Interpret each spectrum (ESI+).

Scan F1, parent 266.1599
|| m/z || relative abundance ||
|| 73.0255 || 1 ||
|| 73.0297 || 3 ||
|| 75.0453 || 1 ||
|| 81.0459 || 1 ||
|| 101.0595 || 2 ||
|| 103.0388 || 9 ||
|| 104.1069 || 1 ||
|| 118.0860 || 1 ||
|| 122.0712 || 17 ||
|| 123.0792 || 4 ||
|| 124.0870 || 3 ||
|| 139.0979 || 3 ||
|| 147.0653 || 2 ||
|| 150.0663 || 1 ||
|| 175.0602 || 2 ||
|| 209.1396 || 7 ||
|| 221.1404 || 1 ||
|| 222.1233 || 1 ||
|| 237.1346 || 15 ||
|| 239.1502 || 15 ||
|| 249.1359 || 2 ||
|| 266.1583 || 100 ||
Small ions: 147.0653 C6H11O4+, 139.0979 C6H11N4+, 124.0870 C6H10N3+, 122.0712 C6H8N3+, 104.1069 C5H14NO+, 103.0388 C4H7O3+, 101.0595 C5H9O2+. Eluted at 48 s.

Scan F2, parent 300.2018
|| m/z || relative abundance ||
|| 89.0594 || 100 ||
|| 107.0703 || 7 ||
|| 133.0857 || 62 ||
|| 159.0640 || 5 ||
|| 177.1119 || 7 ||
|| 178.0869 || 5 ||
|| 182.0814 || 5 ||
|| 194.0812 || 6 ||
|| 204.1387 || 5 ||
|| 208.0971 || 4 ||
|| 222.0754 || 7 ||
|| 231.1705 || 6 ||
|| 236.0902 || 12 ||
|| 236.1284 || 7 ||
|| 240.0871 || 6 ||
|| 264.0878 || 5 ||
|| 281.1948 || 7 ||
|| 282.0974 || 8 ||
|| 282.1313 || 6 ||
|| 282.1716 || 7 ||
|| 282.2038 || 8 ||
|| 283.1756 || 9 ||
Small ions: 107.0703 C4H11O3+, 89.0594 C4H9O2+. Often a marker: 89.0594 (polyethylene glycol unit); isomers are possible. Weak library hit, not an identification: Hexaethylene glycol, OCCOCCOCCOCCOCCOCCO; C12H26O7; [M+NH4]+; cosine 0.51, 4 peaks. Eluted at 226 s.

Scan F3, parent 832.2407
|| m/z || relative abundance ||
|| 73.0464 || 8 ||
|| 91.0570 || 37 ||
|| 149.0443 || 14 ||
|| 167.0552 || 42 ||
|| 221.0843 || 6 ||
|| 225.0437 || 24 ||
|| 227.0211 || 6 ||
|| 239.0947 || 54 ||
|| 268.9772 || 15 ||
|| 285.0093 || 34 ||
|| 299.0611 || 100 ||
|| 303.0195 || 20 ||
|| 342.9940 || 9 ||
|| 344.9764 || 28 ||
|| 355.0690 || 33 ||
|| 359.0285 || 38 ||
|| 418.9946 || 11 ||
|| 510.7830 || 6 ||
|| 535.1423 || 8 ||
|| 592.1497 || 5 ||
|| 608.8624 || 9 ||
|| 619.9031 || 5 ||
Likely siloxane background ion. (p = 0.95). Eluted at 35 s.

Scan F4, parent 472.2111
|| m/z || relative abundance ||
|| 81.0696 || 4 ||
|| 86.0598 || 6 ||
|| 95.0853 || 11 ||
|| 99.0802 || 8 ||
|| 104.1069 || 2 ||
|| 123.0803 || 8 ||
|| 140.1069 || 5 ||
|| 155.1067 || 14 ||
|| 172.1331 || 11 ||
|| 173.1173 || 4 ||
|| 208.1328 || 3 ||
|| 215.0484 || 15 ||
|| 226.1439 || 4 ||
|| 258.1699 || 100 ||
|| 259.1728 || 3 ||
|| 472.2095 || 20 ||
Tentative formulas, best first: C29H30NO5+ (score 0.58, explains 90%); C21H34N3O7S+ (score 0.18, explains 98%). If right, neutral C29H29NO5, [M+H]+. Under C29H30NO5+: main product ions: 226.1439 C12H20NO3+, 173.1173 C9H17O3+, 172.1331 C9H18NO2+, 155.1067 C9H15O2+, 140.1069 C8H14NO+, 123.0803 C8H11O+, 99.0802 C6H11O+, 95.0853 C7H11+, 86.0598 C4H8NO+. Eluted at 355 s.

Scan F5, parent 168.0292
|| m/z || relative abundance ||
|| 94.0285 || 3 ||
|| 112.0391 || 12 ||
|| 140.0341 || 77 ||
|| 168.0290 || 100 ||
[M+H]+ of C7H5NO4; best candidate, uncertain: 2,6-Pyridinedicarboxylic acid, O=C(O)c1cccc(C(=O)O)n1. Class: Pyridines and derivatives. (p = 0.52). Eluted at 94 s.
Peaks: m/z 112.0391 C5H6NO2+ loss of C2O2; m/z 140.0341 C6H6NO3+ loss of CO; m/z 168.0290 C7H6NO4+ (precursor)
Structure candidates for C7H5NO4 [M+H]+, most likely first: 2,6-Pyridinedicarboxylic acid, O=C(O)c1cccc(C(=O)O)n1 0.52; 6-formyl-5-hydroxypyridine-2-carboxylic acid, O=Cc1nc(C(=O)O)ccc1O 0.05; 6-formyl-4-oxo-1H-pyridine-2-carboxylic acid, O=Cc1cc(=O)cc(C(=O)O)[nH]1 0.03; none of these 0.40

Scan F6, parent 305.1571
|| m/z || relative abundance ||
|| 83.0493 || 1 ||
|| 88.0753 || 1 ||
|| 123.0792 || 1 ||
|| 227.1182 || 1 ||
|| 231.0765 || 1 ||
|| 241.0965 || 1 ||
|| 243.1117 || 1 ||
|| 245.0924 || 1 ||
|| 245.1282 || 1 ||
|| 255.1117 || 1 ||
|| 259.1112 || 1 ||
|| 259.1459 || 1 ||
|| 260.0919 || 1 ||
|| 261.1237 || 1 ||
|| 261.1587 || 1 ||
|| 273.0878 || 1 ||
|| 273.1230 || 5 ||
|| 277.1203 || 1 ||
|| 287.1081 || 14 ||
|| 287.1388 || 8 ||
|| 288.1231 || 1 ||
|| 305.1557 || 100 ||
The ion is C12H26NaO7+. This ion alone may not settle the call. Eluted at 229 s.

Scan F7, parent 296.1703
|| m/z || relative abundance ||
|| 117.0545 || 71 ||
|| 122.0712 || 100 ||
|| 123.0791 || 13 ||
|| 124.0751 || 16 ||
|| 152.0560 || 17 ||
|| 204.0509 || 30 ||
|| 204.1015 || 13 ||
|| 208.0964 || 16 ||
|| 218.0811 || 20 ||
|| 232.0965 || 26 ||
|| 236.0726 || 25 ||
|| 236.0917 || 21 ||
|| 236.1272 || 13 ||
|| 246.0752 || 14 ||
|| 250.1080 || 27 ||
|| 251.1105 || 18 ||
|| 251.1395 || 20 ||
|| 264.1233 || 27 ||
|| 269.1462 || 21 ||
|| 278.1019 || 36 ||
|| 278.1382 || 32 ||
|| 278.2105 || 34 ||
Small ions: 122.0712 C6H8N3+, 117.0545 C5H9O3+. Eluted at 317 s.

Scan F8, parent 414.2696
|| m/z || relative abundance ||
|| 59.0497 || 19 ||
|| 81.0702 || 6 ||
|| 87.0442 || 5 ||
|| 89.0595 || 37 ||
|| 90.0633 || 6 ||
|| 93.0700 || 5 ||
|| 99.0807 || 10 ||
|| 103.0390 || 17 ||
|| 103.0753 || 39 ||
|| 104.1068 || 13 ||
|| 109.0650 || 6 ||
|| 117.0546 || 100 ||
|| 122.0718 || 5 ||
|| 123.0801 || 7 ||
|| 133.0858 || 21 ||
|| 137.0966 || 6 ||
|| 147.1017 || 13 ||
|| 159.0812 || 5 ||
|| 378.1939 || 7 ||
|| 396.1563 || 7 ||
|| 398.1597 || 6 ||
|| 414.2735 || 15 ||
Tentative formulas, best first: C18H40NO9+ (score 0.81, explains 73%). Under C18H40NO9+: fragment formulas: 159.0812 C11H11O+, 147.1017 C7H15O3+, 137.0966 C9H13O+, 133.0858 C6H13O3+, 123.0801 C8H11O+, 117.0546 C5H9O3+, 109.0650 C7H9O+, 103.0753 C5H11O2+, 103.0390 C4H7O3+, 99.0807 C6H11O+, 93.0700 C7H9+, 89.0595 C4H9O2+, 87.0442 C4H7O2+, 81.0702 C6H9+, 59.0497 C3H7O+. Eluted at 437 s.

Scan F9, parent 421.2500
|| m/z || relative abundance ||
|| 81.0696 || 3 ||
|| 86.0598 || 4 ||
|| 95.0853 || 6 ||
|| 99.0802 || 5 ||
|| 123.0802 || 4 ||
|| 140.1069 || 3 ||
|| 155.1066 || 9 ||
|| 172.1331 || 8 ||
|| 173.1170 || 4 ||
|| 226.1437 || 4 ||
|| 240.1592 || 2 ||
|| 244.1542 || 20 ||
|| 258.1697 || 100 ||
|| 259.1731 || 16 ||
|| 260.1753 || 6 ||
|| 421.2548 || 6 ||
Small ions: 172.1331 C9H18NO2+, 155.1066 C9H15O2+, 99.0802 C6H11O+, 95.0853 C7H11+. Eluted at 196 s.

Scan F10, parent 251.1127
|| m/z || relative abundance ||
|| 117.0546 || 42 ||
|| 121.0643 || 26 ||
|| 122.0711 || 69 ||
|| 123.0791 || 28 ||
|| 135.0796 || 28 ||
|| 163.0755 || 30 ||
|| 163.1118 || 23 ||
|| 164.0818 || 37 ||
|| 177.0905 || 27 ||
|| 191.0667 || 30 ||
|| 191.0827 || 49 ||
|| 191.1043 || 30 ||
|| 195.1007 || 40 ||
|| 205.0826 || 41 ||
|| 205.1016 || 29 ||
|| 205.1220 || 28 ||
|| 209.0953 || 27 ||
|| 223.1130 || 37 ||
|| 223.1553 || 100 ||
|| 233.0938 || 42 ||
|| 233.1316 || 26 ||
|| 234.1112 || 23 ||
Neutral losses: C5H7NO3 to 122.0711. Small ions: 122.0711 C6H8N3+, 117.0546 C5H9O3+. Eluted at 322 s.

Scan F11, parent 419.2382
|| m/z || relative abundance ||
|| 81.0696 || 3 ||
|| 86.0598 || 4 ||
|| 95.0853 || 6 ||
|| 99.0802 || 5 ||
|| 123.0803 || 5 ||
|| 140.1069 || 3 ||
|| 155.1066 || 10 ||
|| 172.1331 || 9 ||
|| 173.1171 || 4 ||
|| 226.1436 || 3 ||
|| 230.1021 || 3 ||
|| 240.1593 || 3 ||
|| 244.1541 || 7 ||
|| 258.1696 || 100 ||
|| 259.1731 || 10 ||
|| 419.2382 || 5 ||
Best ion formula, uncertain: C19H35N2O8+. (p = 0.65). Eluted at 165 s.
Peaks: m/z 86.0598 C4H8NO+; m/z 95.0853 C7H11+; m/z 99.0802 C6H11O+; m/z 123.0803 C8H11O+; m/z 155.1066 C9H15O2+; m/z 172.1331 C9H18NO2+; m/z 244.1541 C12H22NO4+; m/z 258.1696 C13H24NO4+; m/z 419.2382 C19H35N2O8+ (precursor)

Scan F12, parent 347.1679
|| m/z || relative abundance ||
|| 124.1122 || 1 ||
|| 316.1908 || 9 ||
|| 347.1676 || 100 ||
The ion is C14H28NaO8+. This ion alone may not settle the call. Eluted at 395 s.

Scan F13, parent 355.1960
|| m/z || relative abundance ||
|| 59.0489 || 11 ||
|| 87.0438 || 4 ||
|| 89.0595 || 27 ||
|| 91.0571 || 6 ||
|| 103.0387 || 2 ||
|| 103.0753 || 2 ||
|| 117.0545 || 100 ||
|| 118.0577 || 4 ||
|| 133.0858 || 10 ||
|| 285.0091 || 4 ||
[M+H]+ of C15H30O9; best candidate, uncertain: COC(=O)COCCOCCOCCOCCOCCOCCO. Class: Carboxylic acids and derivatives. (p = 0.62). Eluted at 352 s.
Peaks: m/z 59.0489 C3H7O+; m/z 89.0595 C4H9O2+; m/z 117.0545 C5H9O3+; m/z 133.0858 C6H13O3+
Structure candidates for C15H30O9 [M+H]+, most likely first: COC(=O)COCCOCCOCCOCCOCCOCCO 0.62; none of these 0.38

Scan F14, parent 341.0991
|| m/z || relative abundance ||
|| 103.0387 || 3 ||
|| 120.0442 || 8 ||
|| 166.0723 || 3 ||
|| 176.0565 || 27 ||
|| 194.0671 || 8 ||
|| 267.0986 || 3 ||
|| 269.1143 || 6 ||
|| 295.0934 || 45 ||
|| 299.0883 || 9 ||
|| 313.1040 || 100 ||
[M+H]+ of C15H12N6O4; best candidate, uncertain: Nc1nc2ncc(CN(C=O)c3ccc(C(=O)O)cc3)nc2c(=O)[nH]1. (p = 0.56). Eluted at 244 s.
Peaks: m/z 120.0442 C7H6NO+; m/z 176.0565 C7H6N5O+; m/z 194.0671 C7H8N5O2+; m/z 269.1143 C13H13N6O+ loss of C2O3; m/z 295.0934 C14H11N6O2+ loss of CH2O2; m/z 299.0883 C13H11N6O3+ loss of C2H2O; m/z 313.1040 C14H13N6O3+ loss of CO
Structure candidates for C15H12N6O4 [M+H]+, most likely first: Nc1nc2ncc(CN(C=O)c3ccc(C(=O)O)cc3)nc2c(=O)[nH]1 0.56; Nc1nc2ncc(CNc3ccc(C(=O)C(=O)O)cc3)nc2c(=O)[nH]1 0.05; none of these 0.39

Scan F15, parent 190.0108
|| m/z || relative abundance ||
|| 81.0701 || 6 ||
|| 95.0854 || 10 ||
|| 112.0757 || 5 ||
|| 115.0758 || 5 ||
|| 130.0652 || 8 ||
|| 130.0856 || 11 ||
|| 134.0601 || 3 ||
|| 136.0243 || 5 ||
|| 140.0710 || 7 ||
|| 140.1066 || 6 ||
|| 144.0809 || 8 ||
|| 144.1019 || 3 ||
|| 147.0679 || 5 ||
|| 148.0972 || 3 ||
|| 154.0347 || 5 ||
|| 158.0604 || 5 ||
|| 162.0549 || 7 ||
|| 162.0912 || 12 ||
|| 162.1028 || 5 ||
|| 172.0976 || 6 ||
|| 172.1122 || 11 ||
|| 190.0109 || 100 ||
The ion is C7H5NNaO4+. This ion alone may not settle the call. Eluted at 90 s.

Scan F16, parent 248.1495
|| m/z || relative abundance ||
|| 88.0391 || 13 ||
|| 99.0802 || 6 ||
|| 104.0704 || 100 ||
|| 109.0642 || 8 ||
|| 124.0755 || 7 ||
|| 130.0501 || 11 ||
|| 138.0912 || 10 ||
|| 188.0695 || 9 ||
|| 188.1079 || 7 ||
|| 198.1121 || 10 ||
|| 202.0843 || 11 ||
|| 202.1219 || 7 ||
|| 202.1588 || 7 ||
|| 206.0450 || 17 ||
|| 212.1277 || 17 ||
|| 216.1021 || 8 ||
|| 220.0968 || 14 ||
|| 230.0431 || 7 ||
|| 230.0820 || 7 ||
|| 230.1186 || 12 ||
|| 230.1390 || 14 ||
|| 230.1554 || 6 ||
C11H22NO5+; most likely C11H21NO5 as [M+H]+. No structure assigned. (p = 0.81). Eluted at 319 s.
Peaks: m/z 88.0391 C3H6NO2+; m/z 99.0802 C6H11O+; m/z 104.0704 C4H10NO2+; m/z 109.0642 C7H9O+; m/z 124.0755 C7H10NO+; m/z 130.0501 C5H8NO3+; m/z 138.0912 C8H12NO+; m/z 198.1121 C10H16NO3+ loss of CH6O2; m/z 212.1277 C11H18NO3+ loss of 2 H2O; m/z 230.1390 C11H20NO4+ loss of H2O

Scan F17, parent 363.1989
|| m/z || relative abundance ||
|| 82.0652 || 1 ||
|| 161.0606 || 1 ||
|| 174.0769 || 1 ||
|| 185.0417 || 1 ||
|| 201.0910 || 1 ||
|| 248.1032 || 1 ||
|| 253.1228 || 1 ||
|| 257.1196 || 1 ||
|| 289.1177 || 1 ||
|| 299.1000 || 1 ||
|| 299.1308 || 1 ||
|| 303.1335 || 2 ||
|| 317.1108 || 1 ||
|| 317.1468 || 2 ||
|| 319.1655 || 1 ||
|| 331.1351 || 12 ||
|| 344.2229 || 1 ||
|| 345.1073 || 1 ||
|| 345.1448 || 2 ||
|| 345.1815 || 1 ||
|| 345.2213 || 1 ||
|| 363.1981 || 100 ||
The ion is C15H32NaO8+. This ion alone may not settle the call. Eluted at 346 s.

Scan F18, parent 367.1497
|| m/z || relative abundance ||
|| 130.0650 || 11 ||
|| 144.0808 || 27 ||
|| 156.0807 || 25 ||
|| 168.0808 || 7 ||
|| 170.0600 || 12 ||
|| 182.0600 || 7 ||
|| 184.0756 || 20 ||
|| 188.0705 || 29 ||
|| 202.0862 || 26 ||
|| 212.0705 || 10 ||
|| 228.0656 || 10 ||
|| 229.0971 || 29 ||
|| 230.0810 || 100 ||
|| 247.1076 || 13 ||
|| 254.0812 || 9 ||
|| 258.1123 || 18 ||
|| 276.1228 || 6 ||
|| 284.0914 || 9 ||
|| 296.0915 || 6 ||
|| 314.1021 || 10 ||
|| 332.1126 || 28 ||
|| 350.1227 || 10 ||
Likely 1-beta-D-Glucopyranosyl-L-tryptophan, NC(Cc1cn(C2OC(CO)C(O)C(O)C2O)c2ccccc12)C(=O)O or a close isomer (C17H22N2O7, [M+H]+). (p = 0.75). Eluted at 68 s.
Peaks: m/z 130.0650 C9H8N+; m/z 144.0808 C10H10N+; m/z 156.0807 C11H10N+; m/z 168.0808 C12H10N+; m/z 170.0600 C11H8NO+; m/z 182.0600 C12H8NO+; m/z 184.0756 C12H10NO+; m/z 188.0705 C11H10NO2+; m/z 202.0862 C12H12NO2+; m/z 229.0971 C13H13N2O2+; m/z 230.0810 C13H12NO3+; m/z 247.1076 C13H15N2O3+; m/z 254.0812 C15H12NO3+; m/z 258.1123 C15H16NO3+; m/z 276.1228 C15H18NO4+ loss of C2H5NO3; m/z 284.0914 C16H14NO4+ loss of CH9NO3; m/z 296.0915 C17H14NO4+ loss of H9NO3; m/z 314.1021 C17H16NO5+ loss of 2 H2O + NH3; m/z 332.1126 C17H18NO6+ loss of H2O + NH3; m/z 350.1227 C17H20NO7+ loss of NH3
Structure candidates for C17H22N2O7 [M+H]+, most likely first: Tryptophan 2-C-mannoside, NC(Cc1c(C2OC(CO)C(O)C(O)C2O)[nH]c2ccccc12)C(=O)O 0.30; O=C(O)C1Cc2c([nH]c3ccccc23)C(C(O)C(O)C(O)C(O)CO)N1 0.12; 1-beta-D-Glucopyranosyl-L-tryptophan, NC(Cc1cn(C2OC(CO)C(O)C(O)C2O)c2ccccc12)C(=O)O 0.10; none of these 0.48

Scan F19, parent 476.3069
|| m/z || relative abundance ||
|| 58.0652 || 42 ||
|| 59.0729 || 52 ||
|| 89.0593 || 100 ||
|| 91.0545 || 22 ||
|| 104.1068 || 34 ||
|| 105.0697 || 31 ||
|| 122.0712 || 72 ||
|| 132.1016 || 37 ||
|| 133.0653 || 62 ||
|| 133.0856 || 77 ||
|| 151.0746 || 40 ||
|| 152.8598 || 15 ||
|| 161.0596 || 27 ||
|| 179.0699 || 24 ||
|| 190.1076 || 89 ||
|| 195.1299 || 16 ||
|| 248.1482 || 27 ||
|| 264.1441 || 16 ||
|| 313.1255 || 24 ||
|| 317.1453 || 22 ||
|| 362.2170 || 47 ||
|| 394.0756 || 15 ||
Best ion formula, uncertain: C20H46NO11+. (p = 0.65). Eluted at 365 s.
Peaks: m/z 89.0593 C4H9O2+; m/z 91.0545 C7H7+; m/z 105.0697 C8H9+; m/z 133.0653 C9H9O+; m/z 133.0856 C6H13O3+; m/z 151.0746 C9H11O2+; m/z 161.0596 C10H9O2+; m/z 179.0699 C10H11O3+; m/z 190.1076 C8H16NO4+; m/z 248.1482 C11H22NO5+; m/z 362.2170 C17H32NO7+

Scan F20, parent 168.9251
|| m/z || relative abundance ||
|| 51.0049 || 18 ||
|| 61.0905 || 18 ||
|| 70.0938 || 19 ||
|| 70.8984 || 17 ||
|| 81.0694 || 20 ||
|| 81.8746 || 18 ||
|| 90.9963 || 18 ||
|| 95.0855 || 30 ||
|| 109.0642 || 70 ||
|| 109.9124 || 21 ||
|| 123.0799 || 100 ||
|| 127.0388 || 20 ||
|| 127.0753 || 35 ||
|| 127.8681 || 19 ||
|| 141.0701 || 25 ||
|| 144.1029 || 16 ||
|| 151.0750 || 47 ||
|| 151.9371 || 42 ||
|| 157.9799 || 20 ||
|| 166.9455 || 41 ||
Unknown. Eluted at 35 s.

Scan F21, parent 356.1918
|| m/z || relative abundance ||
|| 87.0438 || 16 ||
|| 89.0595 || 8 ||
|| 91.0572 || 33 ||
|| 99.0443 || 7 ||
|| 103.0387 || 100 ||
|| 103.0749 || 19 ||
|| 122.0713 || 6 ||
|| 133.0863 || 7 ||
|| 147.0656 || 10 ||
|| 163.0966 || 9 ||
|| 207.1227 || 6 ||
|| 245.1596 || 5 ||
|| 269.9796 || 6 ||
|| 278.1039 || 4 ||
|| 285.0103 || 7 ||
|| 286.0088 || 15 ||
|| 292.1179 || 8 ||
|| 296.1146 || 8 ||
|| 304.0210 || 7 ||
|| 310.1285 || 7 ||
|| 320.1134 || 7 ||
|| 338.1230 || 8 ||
Best ion formula, uncertain: C14H30NO9+. The call may need more than this one scan. (p = 0.61). Eluted at 240 s.
Peaks: m/z 87.0438 C4H7O2+; m/z 89.0595 C4H9O2+; m/z 99.0443 C5H7O2+; m/z 103.0387 C4H7O3+; m/z 103.0749 C5H11O2+; m/z 133.0863 C6H13O3+; m/z 147.0656 C6H11O4+; m/z 163.0966 C7H15O4+; m/z 207.1227 C9H19O5+

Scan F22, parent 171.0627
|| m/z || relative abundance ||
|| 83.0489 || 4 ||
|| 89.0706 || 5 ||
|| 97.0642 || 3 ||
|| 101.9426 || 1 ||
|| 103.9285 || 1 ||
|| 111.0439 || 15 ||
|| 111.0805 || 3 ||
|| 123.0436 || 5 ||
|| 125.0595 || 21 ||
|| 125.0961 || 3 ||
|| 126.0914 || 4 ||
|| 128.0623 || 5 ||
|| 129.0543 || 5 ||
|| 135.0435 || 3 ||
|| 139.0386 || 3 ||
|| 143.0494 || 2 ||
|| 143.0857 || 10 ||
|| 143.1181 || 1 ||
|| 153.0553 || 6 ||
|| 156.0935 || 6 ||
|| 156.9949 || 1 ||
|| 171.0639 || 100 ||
Best ion formula, uncertain: C6H12NaO4+. The call may need more than this one scan. Eluted at 149 s.

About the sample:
Species: Ostreopsis
Mass spectrometer: LTQ Orbitrap Elite
This injection: extract: PPL solid phase extraction at pH 2; material: culture supernatant
Study: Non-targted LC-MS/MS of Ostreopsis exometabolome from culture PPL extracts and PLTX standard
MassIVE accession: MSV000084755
